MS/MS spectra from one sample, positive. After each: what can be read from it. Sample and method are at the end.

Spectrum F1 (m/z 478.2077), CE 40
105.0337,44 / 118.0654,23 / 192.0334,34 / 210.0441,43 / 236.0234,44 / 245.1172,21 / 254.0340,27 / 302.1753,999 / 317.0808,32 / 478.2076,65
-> [M+H]+ of C24H31NO9; a weak lead is COc1ccc2c3c1OC1C(OC4OC(C(=O)O)C(O)C(O)C4O)CCC4C(C2)N(C)CCC341 or something close to it. (p = 0.64).
Peak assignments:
  105.0337 C7H5O+
  302.1753 C18H24NO3+
  478.2076 precursor
Ranked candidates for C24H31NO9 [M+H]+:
  COc1ccc2c3c1OC1C(OC4OC(C(=O)O)C(O)C(O)C4O)CCC4C(C2)N(C)CCC341: 0.64
  not listed: 0.36

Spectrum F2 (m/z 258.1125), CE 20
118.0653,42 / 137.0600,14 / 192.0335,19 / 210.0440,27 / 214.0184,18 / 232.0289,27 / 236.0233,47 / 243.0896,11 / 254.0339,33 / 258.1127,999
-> Small ions: 137.0600 C8H9O2+, 118.0653 C8H8N+. Formula: undetermined. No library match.

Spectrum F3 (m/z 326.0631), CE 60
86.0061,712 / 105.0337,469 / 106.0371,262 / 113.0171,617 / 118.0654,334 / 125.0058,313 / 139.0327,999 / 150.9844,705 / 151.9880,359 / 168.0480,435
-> Ion C13H16N3O3S2+, likely [M+H]+ of C13H15N3O3S2; structure open. (p = 0.86).
Peak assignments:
  86.0061 C3H4NS+
  105.0337 C7H5O+
  113.0171 C4H5N2S+
  118.0654 C8H8N+
  125.0058 C6H5OS+
  139.0327 C6H7N2S+
  168.0480 C8H10NOS+

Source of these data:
Organism listed for the study: Homo sapiens
Project: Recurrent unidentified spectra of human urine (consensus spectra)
